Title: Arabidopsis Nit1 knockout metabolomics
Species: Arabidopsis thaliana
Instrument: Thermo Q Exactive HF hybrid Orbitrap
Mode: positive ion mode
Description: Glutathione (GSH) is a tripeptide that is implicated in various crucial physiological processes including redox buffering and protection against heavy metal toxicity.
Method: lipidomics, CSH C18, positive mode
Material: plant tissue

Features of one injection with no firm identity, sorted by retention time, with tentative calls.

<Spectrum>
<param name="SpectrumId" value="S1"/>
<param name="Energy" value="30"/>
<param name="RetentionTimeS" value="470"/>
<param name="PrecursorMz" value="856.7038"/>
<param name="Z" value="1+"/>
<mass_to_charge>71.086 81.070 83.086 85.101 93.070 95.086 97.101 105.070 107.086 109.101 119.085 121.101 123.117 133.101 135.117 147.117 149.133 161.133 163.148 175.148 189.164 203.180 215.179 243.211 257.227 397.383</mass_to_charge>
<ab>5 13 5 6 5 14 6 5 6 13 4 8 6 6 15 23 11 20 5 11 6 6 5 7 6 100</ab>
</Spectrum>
[M+NH4]+ of C53H90O7; a weak lead is CCCCCCC=CCC=CCCCCCCC(=O)OCC1OC(OC2CCC3(C)C(=CCC4C3CCC3(C)C(C(C)CCC(CC)C(C)C)CCC43)C2)C(O)C(O)C1O or something close to it. Class: Steroids and steroid derivatives. Confidence 0.52.
Structure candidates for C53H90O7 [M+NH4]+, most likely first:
CCCCCCC=CCC=CCCCCCCC(=O)OCC1OC(OC2CCC3(C)C(=CCC4C3CCC3(C)C(C(C)CCC(CC)C(C)C)CCC43)C2)C(O)C(O)C1O 0.21
CCCCCC=CCC=CCCCCCCCC(=O)OC1C(O)C(CO)OC(OC2CCC3(C)C(=CCC4C3CCC3(C)C(C(C)CCC(CC)C(C)C)CCC43)C2)C1O 0.05
other 0.74

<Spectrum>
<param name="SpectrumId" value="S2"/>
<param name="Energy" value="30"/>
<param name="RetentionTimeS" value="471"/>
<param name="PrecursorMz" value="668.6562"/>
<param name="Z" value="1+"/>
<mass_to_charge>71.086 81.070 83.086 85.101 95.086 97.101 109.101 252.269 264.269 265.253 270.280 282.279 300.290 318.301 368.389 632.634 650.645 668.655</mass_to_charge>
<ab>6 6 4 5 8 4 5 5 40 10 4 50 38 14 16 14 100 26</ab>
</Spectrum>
Precursor loses H2O to 650.645, 2 H2O to 632.634. Likely the lipid Cer 42:0;O3 (C42H85NO4, [M+H]+). Confidence 0.71.

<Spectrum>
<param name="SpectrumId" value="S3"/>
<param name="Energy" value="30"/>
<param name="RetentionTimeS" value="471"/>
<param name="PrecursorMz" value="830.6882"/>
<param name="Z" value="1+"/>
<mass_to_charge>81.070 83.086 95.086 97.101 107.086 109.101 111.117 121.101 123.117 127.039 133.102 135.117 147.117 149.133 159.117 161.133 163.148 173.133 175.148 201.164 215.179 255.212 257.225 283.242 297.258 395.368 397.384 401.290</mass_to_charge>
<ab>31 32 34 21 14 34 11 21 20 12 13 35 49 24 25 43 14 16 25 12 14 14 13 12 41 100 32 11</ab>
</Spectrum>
[M+NH4]+ of C51H88O7; a weak lead is 16:0-Glc-Stigmasterol, CCCCCCCCCCCCCCCC(=O)OCC1OC(OC2CCC3(C)C(=CCC4C3CCC3(C)C(C(C)C=CC(CC)C(C)C)CCC43)C2)C(O)C(O)C1O or something close to it. Confidence 0.51.
Structure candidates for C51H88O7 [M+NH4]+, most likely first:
16:0-Glc-Stigmasterol, CCCCCCCCCCCCCCCC(=O)OCC1OC(OC2CCC3(C)C(=CCC4C3CCC3(C)C(C(C)C=CC(CC)C(C)C)CCC43)C2)C(O)C(O)C1O 0.51
CCCCCCCCCCCCCCCCC(=O)OCC1OC(OC2CCC3(C)C(=CCC4C3CCC3(C)C(C(C)C=CC(C)C(C)C)CCC43)C2)C(O)C(O)C1O 0.07
other 0.42

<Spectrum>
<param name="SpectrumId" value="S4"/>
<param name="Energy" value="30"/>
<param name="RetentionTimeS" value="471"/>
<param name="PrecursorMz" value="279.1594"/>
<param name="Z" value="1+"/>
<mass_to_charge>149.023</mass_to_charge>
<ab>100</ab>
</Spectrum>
[M+H]+ of C16H22O4; a weak lead is Dibutyl phthalate, CCCCOC(=O)c1ccccc1C(=O)OCCCC or something close to it. Class: Benzene and substituted derivatives. Confidence 0.61.
Structure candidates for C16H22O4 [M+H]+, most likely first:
Dibutyl phthalate, CCCCOC(=O)c1ccccc1C(=O)OCCCC 0.47
Diisobutyl phthalate, CC(C)COC(=O)c1ccccc1C(=O)OCC(C)C 0.05
Octyl hydrogen phthalate, CCCCCCCCOC(=O)c1ccccc1C(=O)O 0.05
other 0.43

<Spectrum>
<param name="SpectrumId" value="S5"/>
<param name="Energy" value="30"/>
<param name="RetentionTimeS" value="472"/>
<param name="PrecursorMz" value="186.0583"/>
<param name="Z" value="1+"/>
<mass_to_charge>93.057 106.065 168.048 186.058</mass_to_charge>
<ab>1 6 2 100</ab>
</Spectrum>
Precursor loses H2O to 168.048. Tentative composition C8H12NO2S+. The call may need more than this one scan. Confidence 0.81.

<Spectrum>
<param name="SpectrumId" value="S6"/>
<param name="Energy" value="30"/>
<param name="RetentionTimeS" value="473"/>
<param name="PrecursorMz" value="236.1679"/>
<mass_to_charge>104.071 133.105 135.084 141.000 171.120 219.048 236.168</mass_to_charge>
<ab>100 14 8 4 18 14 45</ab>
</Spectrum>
Small ions: 104.071 C4H10NO2+. Formula candidates: C11H26NO2S+, score 0.86. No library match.

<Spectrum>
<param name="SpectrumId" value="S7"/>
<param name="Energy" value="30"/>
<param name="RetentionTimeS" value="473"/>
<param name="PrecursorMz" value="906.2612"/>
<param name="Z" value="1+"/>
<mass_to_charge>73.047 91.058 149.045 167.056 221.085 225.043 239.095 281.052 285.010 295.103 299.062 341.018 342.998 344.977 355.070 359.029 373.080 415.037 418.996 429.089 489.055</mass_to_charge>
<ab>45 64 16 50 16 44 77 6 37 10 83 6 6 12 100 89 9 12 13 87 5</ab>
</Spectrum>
Likely siloxane background ion. Confidence 0.95.

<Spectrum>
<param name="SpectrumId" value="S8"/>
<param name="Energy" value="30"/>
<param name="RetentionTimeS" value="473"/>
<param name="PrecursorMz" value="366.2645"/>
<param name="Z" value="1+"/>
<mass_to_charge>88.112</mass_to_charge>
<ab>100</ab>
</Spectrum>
Tentative composition C21H36NO4+. Confidence 0.74.

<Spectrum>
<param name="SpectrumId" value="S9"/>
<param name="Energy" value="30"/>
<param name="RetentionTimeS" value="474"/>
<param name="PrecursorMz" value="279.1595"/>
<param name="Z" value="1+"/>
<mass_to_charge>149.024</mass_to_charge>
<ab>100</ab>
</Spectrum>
[M+H]+ of C16H22O4; a weak lead is Dibutyl phthalate, CCCCOC(=O)c1ccccc1C(=O)OCCCC or something close to it. Class: Benzene and substituted derivatives. Confidence 0.63.
Structure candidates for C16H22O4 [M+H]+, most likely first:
Dibutyl phthalate, CCCCOC(=O)c1ccccc1C(=O)OCCCC 0.48
Diisobutyl phthalate, CC(C)COC(=O)c1ccccc1C(=O)OCC(C)C 0.07
Octyl hydrogen phthalate, CCCCCCCCOC(=O)c1ccccc1C(=O)O 0.06
other 0.39

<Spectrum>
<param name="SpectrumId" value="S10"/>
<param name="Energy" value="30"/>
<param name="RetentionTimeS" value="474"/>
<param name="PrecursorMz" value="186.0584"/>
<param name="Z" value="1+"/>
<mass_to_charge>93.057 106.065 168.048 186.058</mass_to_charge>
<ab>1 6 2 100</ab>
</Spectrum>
Precursor loses H2O to 168.048. Tentative composition C8H12NO2S+. The call may need more than this one scan. Confidence 0.83.

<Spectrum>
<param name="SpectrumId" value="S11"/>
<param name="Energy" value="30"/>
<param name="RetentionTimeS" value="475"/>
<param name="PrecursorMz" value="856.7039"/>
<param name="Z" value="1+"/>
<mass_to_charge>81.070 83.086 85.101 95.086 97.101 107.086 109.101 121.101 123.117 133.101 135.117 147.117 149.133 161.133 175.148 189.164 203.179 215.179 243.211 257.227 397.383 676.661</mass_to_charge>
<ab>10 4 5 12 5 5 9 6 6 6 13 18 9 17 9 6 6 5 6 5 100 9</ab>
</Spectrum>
[M+NH4]+ of C53H90O7; a weak lead is CCCCCCC=CCC=CCCCCCCC(=O)OCC1OC(OC2CCC3(C)C(=CCC4C3CCC3(C)C(C(C)CCC(CC)C(C)C)CCC43)C2)C(O)C(O)C1O or something close to it. Class: Steroids and steroid derivatives. Confidence 0.52.
Structure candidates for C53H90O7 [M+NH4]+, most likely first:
CCCCCCC=CCC=CCCCCCCC(=O)OCC1OC(OC2CCC3(C)C(=CCC4C3CCC3(C)C(C(C)CCC(CC)C(C)C)CCC43)C2)C(O)C(O)C1O 0.21
CCCCCC=CCC=CCCCCCCCC(=O)OC1C(O)C(CO)OC(OC2CCC3(C)C(=CCC4C3CCC3(C)C(C(C)CCC(CC)C(C)C)CCC43)C2)C1O 0.05
other 0.74

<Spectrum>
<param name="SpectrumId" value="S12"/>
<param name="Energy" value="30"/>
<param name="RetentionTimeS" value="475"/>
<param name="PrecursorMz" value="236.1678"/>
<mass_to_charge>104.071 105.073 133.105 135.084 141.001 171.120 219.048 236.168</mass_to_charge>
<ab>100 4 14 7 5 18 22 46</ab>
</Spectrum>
Small ions: 104.071 C4H10NO2+. Formula candidates: C11H26NO2S+, score 0.71. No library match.

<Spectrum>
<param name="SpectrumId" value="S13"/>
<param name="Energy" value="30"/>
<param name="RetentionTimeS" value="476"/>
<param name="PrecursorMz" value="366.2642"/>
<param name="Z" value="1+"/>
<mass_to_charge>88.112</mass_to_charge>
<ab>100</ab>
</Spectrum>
Tentative composition C21H36NO4+. Confidence 0.71.

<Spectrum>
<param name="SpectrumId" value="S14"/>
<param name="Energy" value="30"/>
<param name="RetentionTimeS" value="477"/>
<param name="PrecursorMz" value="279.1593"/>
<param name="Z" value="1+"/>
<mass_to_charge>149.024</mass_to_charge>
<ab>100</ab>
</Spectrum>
[M+H]+ of C16H22O4; a weak lead is Dibutyl phthalate, CCCCOC(=O)c1ccccc1C(=O)OCCCC or something close to it. Class: Benzene and substituted derivatives. Confidence 0.61.
Structure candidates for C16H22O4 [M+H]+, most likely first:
Dibutyl phthalate, CCCCOC(=O)c1ccccc1C(=O)OCCCC 0.48
Diisobutyl phthalate, CC(C)COC(=O)c1ccccc1C(=O)OCC(C)C 0.08
Octyl hydrogen phthalate, CCCCCCCCOC(=O)c1ccccc1C(=O)O 0.06
other 0.38

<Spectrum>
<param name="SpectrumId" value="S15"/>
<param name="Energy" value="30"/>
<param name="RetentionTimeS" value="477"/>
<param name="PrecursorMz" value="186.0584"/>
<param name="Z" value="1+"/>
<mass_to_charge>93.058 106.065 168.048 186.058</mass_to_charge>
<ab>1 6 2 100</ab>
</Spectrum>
Precursor loses H2O to 168.048. Tentative composition C8H12NO2S+. The call may need more than this one scan. Confidence 0.82.

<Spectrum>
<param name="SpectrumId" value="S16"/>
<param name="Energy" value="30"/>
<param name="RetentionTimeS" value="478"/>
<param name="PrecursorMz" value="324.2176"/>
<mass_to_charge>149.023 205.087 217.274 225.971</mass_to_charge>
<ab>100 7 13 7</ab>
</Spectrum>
Ion C18H30NO4+, likely [M+NH4]+ of C18H26O4; structure open. Class: Benzene and substituted derivatives. A better scan would help confirm this. Confidence 0.90.

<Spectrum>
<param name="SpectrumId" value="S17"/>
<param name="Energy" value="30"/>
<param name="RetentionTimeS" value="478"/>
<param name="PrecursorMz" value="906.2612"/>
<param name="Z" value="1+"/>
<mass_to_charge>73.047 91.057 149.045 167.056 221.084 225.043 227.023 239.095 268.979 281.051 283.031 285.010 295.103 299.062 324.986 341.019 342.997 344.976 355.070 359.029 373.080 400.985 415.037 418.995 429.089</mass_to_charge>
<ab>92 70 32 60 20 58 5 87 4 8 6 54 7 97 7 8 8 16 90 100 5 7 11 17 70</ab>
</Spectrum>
Likely siloxane background ion. Confidence 0.95.

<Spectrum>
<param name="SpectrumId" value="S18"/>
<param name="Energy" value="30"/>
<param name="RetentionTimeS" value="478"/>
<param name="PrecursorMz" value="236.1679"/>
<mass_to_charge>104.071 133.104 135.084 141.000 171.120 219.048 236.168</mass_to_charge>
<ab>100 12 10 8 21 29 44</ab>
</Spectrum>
Small ions: 104.071 C4H10NO2+. Formula candidates: C11H26NO2S+, score 0.43. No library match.

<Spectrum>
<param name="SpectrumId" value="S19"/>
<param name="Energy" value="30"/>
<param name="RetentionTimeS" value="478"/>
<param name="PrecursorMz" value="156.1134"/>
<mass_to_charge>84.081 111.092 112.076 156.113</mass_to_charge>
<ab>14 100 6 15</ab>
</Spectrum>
Precursor loses CH3NO to 111.092. Ion C7H14N3O+, likely [M+H]+ of C7H13N3O; structure open. Class: Carboxylic acids and derivatives. Confidence 0.71.
